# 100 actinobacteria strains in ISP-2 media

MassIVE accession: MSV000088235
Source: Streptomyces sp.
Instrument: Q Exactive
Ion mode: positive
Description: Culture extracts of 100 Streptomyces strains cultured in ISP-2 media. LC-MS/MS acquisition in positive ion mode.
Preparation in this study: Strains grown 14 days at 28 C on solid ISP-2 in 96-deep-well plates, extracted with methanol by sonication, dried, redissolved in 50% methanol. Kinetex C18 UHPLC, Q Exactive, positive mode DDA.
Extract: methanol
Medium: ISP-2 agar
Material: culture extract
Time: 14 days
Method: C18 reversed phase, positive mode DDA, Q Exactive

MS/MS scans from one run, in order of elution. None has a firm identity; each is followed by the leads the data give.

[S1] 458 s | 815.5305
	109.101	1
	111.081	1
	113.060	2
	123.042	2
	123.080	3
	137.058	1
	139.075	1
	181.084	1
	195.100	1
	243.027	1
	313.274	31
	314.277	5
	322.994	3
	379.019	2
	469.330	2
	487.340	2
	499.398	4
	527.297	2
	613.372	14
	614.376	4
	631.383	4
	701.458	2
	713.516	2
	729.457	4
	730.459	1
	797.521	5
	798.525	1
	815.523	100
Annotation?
Mass differences fit H2O to 797.521. Small ions: 113.060 C6H9O2+.

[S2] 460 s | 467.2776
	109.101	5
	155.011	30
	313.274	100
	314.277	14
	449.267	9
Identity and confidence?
Probably LPG 16:0, C22H45O9P, as [M+H-H2O]+.
Fragment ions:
449.267 C22H42O7P+
313.274 C19H37O3+
155.011 C3H8O5P+
109.101 C8H13+

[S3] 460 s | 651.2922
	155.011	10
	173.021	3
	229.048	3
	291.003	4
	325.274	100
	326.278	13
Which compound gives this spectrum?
Tentative composition C26H53O14P2+.
Fragment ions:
325.274 C20H37O3+
155.011 C3H8O5P+
Structure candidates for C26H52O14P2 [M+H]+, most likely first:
0.15 CCCCCCCC=CCCCCCCCC(=O)OCC(O)COP(=O)(O)OCC(O)COP(=O)(O)OCC(O)CO (in silico)
0.85 something else

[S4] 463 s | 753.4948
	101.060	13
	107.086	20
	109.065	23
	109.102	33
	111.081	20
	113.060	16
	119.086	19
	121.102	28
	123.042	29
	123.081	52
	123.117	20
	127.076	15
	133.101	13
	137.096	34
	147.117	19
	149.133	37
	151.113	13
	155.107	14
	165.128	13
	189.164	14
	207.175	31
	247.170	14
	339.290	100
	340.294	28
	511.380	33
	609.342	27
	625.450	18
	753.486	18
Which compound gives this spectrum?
Tentative composition C45H69O9+. Another ion of the same compound would help confirm this.
Fragment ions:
753.486 C45H69O9+ (precursor)
609.342 C36H49O8+
511.380 C33H51O4+
339.290 C21H39O3+
247.170 C16H23O2+
207.175 C14H23O+
189.164 C14H21+
165.128 C11H17O+
155.107 C9H15O2+
151.113 C10H15O+
149.133 C11H17+
147.117 C11H15+
137.096 C9H13O+
133.101 C10H13+
127.076 C7H11O2+
123.117 C9H15+
121.102 C9H13+
119.086 C9H11+
113.060 C6H9O2+
111.081 C7H11O+
109.102 C8H13+
109.065 C7H9O+
107.086 C8H11+
101.060 C5H9O2+

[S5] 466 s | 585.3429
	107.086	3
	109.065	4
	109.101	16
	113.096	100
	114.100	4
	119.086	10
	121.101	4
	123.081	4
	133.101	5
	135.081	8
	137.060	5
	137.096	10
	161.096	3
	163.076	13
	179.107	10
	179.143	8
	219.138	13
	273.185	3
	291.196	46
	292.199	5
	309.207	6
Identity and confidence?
Tentative composition C34H49O8+.
Fragment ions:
309.207 C18H29O4+
291.196 C18H27O3+
219.138 C14H19O2+
179.143 C12H19O+
179.107 C11H15O2+
163.076 C10H11O2+
137.096 C9H13O+
137.060 C8H9O2+
135.081 C9H11O+
133.101 C10H13+
121.101 C9H13+
119.086 C9H11+
113.096 C7H13O+
109.101 C8H13+

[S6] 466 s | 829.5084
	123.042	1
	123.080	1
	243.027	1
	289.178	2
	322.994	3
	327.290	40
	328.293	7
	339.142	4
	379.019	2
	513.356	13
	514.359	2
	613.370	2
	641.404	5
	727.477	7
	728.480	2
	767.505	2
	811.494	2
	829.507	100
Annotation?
[M+Na]+ of C45H74O12; probably 21-Hydroxy-oligomycin A, CCC1C=CC=CCC(C)C(O)C(C)(O)C(=O)C(C)C(O)C(C)C(=O)C(C)C(O)C(C)C=CC(=O)OC2C(C)C(CC1O)OC1(CCC(C)C(CC(C)O)O1)C2C or a near isomer. Another ion of the same compound would help confirm this.
Fragment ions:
829.507 C45H74NaO12+ (precursor)
811.494 C45H72NaO11+
767.505 C44H72NaO9+
613.370 C34H54NaO8+
513.356 C30H50NaO5+
339.142 C15H24NaO7+
327.290 C20H39O3+
289.178 C16H26NaO3+

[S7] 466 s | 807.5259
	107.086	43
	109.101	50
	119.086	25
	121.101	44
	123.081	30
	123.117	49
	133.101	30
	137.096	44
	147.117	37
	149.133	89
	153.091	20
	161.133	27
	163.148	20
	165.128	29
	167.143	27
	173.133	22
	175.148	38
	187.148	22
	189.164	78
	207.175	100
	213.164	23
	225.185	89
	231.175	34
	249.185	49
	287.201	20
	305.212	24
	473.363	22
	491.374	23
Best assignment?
[M+H]+ of C45H74O12; probably 21-Hydroxy-oligomycin A, CCC1C=CC=CCC(C)C(O)C(C)(O)C(=O)C(C)C(O)C(C)C(=O)C(C)C(O)C(C)C=CC(=O)OC2C(C)C(CC1O)OC1(CCC(C)C(CC(C)O)O1)C2C or a near isomer.
Fragment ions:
491.374 C30H51O5+
473.363 C30H49O4+
305.212 C19H29O3+
287.201 C19H27O2+
249.185 C16H25O2+
231.175 C16H23O+
225.185 C14H25O2+
213.164 C16H21+
207.175 C14H23O+
189.164 C14H21+
187.148 C14H19+
175.148 C13H19+
173.133 C13H17+
167.143 C11H19O+
165.128 C11H17O+
163.148 C12H19+
161.133 C12H17+
153.091 C9H13O2+
149.133 C11H17+
147.117 C11H15+
137.096 C9H13O+
133.101 C10H13+
123.117 C9H15+
121.101 C9H13+
119.086 C9H11+
109.101 C8H13+
107.086 C8H11+

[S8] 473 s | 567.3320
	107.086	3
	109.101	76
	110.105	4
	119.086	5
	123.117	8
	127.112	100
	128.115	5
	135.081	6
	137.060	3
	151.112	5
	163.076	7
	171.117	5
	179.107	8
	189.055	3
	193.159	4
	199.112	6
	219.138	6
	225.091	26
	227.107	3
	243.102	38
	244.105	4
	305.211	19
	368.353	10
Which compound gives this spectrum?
Likely formula C34H46O7 ([M+H]+, ion C34H47O7+).
Fragment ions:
305.211 C19H29O3+
243.102 C15H15O3+
225.091 C15H13O2+
219.138 C14H19O2+
199.112 C14H15O+
193.159 C13H21O+
179.107 C11H15O2+
171.117 C13H15+
163.076 C10H11O2+
151.112 C10H15O+
135.081 C9H11O+
127.112 C8H15O+
123.117 C9H15+
119.086 C9H11+
109.101 C8H13+

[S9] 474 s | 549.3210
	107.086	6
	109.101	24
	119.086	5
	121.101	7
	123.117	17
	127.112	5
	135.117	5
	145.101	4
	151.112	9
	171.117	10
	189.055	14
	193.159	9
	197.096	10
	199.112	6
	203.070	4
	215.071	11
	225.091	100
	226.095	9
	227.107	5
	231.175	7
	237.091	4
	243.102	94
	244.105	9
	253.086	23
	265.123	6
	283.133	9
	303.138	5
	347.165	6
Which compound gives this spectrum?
Likely formula C34H44O6 ([M+H]+, ion C34H45O6+).
Fragment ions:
347.165 C23H23O3+
303.138 C21H19O2+
283.133 C18H19O3+
265.123 C18H17O2+
253.086 C16H13O3+
243.102 C15H15O3+
237.091 C16H13O2+
231.175 C16H23O+
227.107 C15H15O2+
225.091 C15H13O2+
215.071 C13H11O3+
203.070 C12H11O3+
199.112 C14H15O+
197.096 C14H13O+
193.159 C13H21O+
189.055 C11H9O3+
171.117 C13H15+
151.112 C10H15O+
145.101 C11H13+
135.117 C10H15+
127.112 C8H15O+
123.117 C9H15+
121.101 C9H13+
119.086 C9H11+
109.101 C8H13+
107.086 C8H11+

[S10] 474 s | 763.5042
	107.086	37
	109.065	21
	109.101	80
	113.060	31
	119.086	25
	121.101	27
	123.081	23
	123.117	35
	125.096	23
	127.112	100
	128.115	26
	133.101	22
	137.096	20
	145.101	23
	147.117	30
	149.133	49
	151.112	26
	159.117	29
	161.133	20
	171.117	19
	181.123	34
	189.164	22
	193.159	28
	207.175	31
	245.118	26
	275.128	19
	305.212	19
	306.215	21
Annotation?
Small ions: 171.117 C13H15+, 161.133 C12H17+, 159.117 C12H15+, 151.112 C10H15O+, 149.133 C11H17+, 147.117 C11H15+, 145.101 C11H13+, 137.096 C9H13O+, 133.101 C10H13+, 127.112 C8H15O+, 125.096 C8H13O+, 123.117 C9H15+, 121.101 C9H13+, 119.086 C9H11+, 113.060 C6H9O2+, 109.101 C8H13+, 109.065 C7H9O+, 107.086 C8H11+.

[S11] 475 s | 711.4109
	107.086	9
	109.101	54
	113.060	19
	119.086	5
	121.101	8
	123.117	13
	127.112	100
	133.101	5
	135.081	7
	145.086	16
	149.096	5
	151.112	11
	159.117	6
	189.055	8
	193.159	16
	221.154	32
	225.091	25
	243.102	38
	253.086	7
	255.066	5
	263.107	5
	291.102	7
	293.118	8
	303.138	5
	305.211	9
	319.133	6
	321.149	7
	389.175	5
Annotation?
Likely formula C41H58O10 ([M+H]+, ion C41H59O10+).
Fragment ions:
389.175 C25H25O4+
321.149 C21H21O3+
319.133 C21H19O3+
305.211 C19H29O3+
303.138 C21H19O2+
293.118 C19H17O3+
291.102 C19H15O3+
263.107 C18H15O2+
255.066 C15H11O4+
253.086 C16H13O3+
243.102 C15H15O3+
225.091 C15H13O2+
221.154 C14H21O2+
193.159 C13H21O+
189.055 C11H9O3+
159.117 C12H15+
151.112 C10H15O+
149.096 C10H13O+
145.086 C7H13O3+
135.081 C9H11O+
133.101 C10H13+
127.112 C8H15O+
123.117 C9H15+
121.101 C9H13+
119.086 C9H11+
113.060 C6H9O2+
109.101 C8H13+
107.086 C8H11+

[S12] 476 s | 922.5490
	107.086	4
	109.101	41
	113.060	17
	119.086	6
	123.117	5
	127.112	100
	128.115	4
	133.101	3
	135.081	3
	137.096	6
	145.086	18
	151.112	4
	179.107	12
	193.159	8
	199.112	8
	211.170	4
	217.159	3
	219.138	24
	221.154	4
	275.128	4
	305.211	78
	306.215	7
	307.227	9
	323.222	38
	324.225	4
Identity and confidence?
Small ions: 145.086 C7H13O3+, 137.096 C9H13O+, 127.112 C8H15O+, 119.086 C9H11+, 113.060 C6H9O2+, 109.101 C8H13+.

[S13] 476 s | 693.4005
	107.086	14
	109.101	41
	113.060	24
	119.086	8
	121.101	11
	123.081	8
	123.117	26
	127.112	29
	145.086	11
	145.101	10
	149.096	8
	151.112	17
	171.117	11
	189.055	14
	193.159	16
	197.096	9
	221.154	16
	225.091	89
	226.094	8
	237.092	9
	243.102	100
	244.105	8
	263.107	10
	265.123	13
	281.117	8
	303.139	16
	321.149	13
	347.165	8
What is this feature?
Tentative composition C41H57O9+. Another ion of the same compound would help confirm this.
Fragment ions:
347.165 C23H23O3+
321.149 C21H21O3+
303.139 C21H19O2+
281.117 C18H17O3+
265.123 C18H17O2+
263.107 C18H15O2+
243.102 C15H15O3+
237.092 C16H13O2+
225.091 C15H13O2+
221.154 C14H21O2+
197.096 C14H13O+
193.159 C13H21O+
189.055 C11H9O3+
171.117 C13H15+
151.112 C10H15O+
149.096 C10H13O+
145.101 C11H13+
145.086 C7H13O3+
127.112 C8H15O+
123.117 C9H15+
121.101 C9H13+
119.086 C9H11+
113.060 C6H9O2+
109.101 C8H13+
107.086 C8H11+

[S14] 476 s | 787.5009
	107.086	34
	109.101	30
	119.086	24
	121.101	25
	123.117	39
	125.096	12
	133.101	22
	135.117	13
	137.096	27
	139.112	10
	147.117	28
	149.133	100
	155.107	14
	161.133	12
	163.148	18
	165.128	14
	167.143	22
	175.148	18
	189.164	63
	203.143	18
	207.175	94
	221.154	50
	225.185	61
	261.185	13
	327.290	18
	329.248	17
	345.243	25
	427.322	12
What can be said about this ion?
Likely formula C45H70O11 ([M+H]+, ion C45H71O11+).
Fragment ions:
427.322 C28H43O3+
345.243 C22H33O3+
329.248 C22H33O2+
327.290 C20H39O3+
261.185 C17H25O2+
225.185 C14H25O2+
221.154 C14H21O2+
207.175 C14H23O+
203.143 C14H19O+
189.164 C14H21+
175.148 C13H19+
167.143 C11H19O+
165.128 C11H17O+
163.148 C12H19+
161.133 C12H17+
155.107 C9H15O2+
149.133 C11H17+
147.117 C11H15+
139.112 C9H15O+
137.096 C9H13O+
135.117 C10H15+
133.101 C10H13+
125.096 C8H13O+
123.117 C9H15+
121.101 C9H13+
119.086 C9H11+
109.101 C8H13+
107.086 C8H11+

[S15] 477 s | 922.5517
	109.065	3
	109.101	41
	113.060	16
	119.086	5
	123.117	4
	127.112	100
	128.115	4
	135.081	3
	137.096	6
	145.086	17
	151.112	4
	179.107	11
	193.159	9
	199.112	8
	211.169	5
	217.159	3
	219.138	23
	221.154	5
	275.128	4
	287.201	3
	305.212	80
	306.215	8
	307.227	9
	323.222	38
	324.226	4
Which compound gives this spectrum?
Small ions: 145.086 C7H13O3+, 137.096 C9H13O+, 127.112 C8H15O+, 119.086 C9H11+, 113.060 C6H9O2+, 109.101 C8H13+.
